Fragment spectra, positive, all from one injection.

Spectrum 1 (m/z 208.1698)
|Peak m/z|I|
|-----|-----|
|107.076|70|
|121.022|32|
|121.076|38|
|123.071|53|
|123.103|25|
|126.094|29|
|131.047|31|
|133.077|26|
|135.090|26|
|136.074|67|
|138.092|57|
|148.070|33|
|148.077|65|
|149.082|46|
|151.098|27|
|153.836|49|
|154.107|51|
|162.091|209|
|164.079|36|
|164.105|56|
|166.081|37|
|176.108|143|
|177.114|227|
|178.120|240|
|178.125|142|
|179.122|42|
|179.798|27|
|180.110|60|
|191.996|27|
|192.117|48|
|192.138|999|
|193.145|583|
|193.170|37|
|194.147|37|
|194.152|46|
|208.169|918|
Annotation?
Ion formula probably C13H22NO+. This scan alone may not settle the call. Retention time: 695 s. CE 15.

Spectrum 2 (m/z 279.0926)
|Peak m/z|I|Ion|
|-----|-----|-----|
|128.064|37||
|138.113|23||
|141.072|25||
|153.069|23||
|154.080|39||
|165.928|29||
|171.036|84||
|173.051|146||
|174.055|34||
|183.033|24||
|201.046|999|C12H10OP+|
|202.046|49||
|202.053|60||
|203.049|21||
|248.991|34||
|265.017|23||
|279.094|316|precursor|
Annotation?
[M+H]+ of C18H15OP; a weak lead is Triphenylphosphine oxide, O=P(c1ccccc1)(c1ccccc1)c1ccccc1 or something close to it. Class: Benzene and substituted derivatives. This scan alone may not settle the call. Retention time: 697 s. CE 15.

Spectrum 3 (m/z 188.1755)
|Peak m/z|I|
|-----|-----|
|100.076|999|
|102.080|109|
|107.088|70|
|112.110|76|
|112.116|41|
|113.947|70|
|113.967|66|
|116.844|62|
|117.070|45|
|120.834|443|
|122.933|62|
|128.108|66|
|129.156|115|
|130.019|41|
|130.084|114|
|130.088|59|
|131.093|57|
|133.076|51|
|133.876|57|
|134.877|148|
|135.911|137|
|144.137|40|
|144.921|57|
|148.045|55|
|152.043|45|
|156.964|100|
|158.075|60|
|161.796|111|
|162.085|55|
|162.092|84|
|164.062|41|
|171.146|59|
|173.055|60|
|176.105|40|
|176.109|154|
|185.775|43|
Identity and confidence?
Ion formula probably C9H22N3O+. Much of the strong signal is not assigned to this ion. Retention time: 700 s. CE 15.

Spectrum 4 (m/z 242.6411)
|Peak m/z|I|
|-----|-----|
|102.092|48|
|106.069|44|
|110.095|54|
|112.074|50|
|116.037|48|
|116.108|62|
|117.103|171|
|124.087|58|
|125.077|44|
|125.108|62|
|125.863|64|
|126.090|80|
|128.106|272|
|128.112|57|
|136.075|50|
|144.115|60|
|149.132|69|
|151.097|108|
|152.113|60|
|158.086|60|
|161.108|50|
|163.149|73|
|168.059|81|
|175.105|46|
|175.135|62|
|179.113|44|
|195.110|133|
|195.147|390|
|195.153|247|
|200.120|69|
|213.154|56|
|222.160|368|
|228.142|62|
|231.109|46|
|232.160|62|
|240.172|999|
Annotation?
Reads as multiply charged ion. Another ion of the same compound would help confirm this. Retention time: 714 s. CE 15.

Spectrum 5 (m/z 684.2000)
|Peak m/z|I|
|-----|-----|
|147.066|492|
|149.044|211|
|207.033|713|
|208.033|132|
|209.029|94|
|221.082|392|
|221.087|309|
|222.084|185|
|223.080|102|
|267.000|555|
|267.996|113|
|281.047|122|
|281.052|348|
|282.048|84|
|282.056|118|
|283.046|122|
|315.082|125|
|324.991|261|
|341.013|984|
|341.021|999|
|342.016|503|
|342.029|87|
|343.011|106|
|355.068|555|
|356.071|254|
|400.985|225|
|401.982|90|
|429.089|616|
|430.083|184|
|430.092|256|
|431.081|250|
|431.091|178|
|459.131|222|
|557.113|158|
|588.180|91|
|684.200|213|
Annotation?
Low-mass fragments fit 147.066 C6H11O4+. No confident formula. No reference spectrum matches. Retention time: 715 s. CE 15.

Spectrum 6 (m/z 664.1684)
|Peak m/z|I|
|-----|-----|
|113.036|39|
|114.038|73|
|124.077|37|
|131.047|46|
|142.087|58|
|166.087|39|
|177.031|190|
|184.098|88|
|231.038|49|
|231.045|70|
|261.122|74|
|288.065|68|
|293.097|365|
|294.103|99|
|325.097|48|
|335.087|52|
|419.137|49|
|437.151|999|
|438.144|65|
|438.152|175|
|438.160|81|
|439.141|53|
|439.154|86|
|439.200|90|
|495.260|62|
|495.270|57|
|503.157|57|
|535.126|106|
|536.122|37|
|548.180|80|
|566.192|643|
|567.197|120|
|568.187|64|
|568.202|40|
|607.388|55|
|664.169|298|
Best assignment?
Losses from the precursor: H3PO4 to 566.192, C5H7NO3 to 535.126. No confident formula. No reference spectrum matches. Retention time: 718 s. CE 15.

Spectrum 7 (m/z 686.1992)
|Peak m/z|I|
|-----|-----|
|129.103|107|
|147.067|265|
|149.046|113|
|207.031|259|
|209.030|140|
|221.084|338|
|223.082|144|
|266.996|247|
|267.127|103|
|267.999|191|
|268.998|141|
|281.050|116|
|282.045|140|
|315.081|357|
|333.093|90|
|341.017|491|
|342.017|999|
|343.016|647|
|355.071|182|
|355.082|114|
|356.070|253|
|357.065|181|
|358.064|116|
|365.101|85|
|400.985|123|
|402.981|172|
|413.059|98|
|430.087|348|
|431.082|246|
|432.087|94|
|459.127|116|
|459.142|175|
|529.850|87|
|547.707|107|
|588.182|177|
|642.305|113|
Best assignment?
Low-mass fragments fit 149.046 C6H5N4O+, 147.067 C7H7N4+. No confident formula. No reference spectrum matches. The spectrum may be mixed. Retention time: 719 s. CE 15.

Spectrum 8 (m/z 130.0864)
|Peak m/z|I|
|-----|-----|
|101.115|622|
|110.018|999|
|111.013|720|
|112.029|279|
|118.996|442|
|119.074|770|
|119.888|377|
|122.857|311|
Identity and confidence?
Ion formula probably C6H12NO2+. This scan alone may not settle the call. Much of the strong signal is not assigned to this ion. Retention time: 722 s. CE 15.

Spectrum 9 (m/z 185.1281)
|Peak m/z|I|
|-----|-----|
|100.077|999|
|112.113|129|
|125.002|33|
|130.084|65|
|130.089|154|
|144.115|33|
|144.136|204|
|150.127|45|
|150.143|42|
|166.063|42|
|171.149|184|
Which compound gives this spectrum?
Reads as multiply charged ion. Another ion of the same compound would help confirm this. Retention time: 723 s. CE 15.

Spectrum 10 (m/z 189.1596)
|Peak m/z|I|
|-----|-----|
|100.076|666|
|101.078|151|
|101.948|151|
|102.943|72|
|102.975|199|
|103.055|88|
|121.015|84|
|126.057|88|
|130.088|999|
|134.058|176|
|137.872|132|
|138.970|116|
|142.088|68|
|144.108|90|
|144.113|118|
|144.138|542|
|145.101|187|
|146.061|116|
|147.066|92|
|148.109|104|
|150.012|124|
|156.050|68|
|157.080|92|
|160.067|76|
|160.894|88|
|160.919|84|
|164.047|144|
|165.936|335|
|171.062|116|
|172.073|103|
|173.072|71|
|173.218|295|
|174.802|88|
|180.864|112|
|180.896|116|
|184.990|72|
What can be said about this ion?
Ion formula probably C9H21N2O2+. Much of the strong signal is not assigned to this ion. Retention time: 725 s. CE 15.

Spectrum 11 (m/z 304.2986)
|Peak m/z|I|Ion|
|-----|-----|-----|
|111.072|58||
|112.086|60||
|116.070|84||
|128.964|45||
|129.103|60||
|130.086|41||
|140.056|52||
|142.034|39||
|142.087|72||
|143.007|45||
|147.904|52||
|158.085|47||
|161.099|41||
|163.122|39||
|176.107|49||
|186.093|55||
|193.164|49||
|202.118|39||
|203.112|52||
|204.101|44||
|212.237|999|C14H30N+|
|213.234|49||
|213.244|49||
|227.123|55||
|230.161|47||
|232.129|97||
|233.164|65||
|246.147|67||
|247.178|52||
|253.208|40||
|262.178|40||
|266.997|80||
|272.164|143||
|286.918|43||
|290.178|96||
|304.301|546|precursor|
Identity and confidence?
[M]+ of C21H38N; a weak lead is Benzododecinium, CCCCCCCCCCCC[N+](C)(C)Cc1ccccc1 or something close to it. This scan alone may not settle the call. Retention time: 726 s. CE 15.
Structure candidates for C21H38N [M]+, most likely first: Benzododecinium, CCCCCCCCCCCC[N+](C)(C)Cc1ccccc1 24%; other 76%

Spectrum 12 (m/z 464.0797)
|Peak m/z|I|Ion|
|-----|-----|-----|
|108.080|49|C7H10N+|
|110.070|44||
|119.034|55||
|121.053|29||
|129.101|56||
|130.050|30||
|135.068|119||
|136.061|170|C4H10NO4+|
|148.061|155|C6H6N5+|
|149.063|38||
|150.090|29||
|153.082|36||
|162.078|383||
|169.099|47||
|169.106|76||
|178.036|34||
|188.053|35||
|188.059|47||
|192.053|118|C5H11N3O3P+|
|197.026|33||
|206.060|52||
|206.070|83||
|234.061|124|C8H12NO7+|
|235.067|54||
|252.073|999|C9H10N5O4+|
|253.080|37||
|273.141|36||
|330.059|45||
|347.222|35||
|392.328|37||
|405.235|32||
|430.246|73||
|449.255|36||
|449.729|41||
|458.745|33||
|464.077|36|precursor|
What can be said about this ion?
[M+H]+ of C14H18N5O11P; best candidate, uncertain: N(6)-(1,2-dicarboxyethyl)-AMP, O=C(O)CC(Nc1ncnc2c1ncn2C1OC(COP(=O)(O)O)C(O)C1O)C(=O)O. Retention time: 736 s. CE 15.
Structure candidates for C14H18N5O11P [M+H]+, most likely first: N(6)-(1,2-dicarboxyethyl)-AMP, O=C(O)CC(Nc1ncnc2c1ncn2C1OC(COP(=O)(O)O)C(O)C1O)C(=O)O 65%; other 35%

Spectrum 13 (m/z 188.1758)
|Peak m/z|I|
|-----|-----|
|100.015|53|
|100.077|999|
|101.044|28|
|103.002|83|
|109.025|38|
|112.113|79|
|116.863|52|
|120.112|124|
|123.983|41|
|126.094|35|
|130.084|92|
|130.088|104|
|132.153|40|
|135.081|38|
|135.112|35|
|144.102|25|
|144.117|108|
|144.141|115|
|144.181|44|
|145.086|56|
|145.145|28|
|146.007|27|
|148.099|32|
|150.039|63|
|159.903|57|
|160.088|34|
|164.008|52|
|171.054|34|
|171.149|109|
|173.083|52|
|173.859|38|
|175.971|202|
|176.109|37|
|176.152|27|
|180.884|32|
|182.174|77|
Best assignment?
Losses from the precursor: NH3 to 171.149. Low-mass fragments fit 171.149 C9H19N2O+. No confident formula. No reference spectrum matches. Retention time: 737 s. CE 15.

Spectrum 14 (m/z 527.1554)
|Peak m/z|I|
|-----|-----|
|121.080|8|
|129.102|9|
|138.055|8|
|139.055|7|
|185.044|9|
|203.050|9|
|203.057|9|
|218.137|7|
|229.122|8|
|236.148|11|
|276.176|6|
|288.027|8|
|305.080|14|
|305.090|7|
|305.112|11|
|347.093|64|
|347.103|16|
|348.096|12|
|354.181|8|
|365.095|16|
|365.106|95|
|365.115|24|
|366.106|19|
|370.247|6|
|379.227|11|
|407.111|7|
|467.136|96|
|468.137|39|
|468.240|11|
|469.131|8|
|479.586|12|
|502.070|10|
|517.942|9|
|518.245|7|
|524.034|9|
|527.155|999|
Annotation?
Losses from the precursor: C2H4O2 to 467.136, C6H12O6 to 347.093. Low-mass fragments fit 138.055 C7H8NO2+, 129.102 C6H13N2O+. No confident formula. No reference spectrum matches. Retention time: 744 s. CE 15.

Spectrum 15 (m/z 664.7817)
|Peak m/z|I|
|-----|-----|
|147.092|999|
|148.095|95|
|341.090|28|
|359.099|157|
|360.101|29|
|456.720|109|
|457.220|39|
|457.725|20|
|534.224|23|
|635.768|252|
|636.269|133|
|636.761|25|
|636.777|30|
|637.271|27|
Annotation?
Reads as multiply charged ion. Another ion of the same compound would help confirm this. Retention time: 758 s. CE 15.

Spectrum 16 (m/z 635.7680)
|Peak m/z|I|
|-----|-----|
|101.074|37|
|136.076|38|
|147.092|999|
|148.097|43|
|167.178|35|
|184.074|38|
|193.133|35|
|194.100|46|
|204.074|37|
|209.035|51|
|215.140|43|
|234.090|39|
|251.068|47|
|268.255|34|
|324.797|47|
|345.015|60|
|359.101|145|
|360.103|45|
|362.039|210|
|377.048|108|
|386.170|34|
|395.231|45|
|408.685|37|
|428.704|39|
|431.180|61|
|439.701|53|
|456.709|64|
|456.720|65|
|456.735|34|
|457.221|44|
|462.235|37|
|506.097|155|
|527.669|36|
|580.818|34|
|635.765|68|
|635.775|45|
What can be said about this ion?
Reads as multiply charged ion. Another ion of the same compound would help confirm this. The spectrum may be mixed. Retention time: 762 s. CE 15.

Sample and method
Mass spectrometer: Waters SYNAPT G2-S
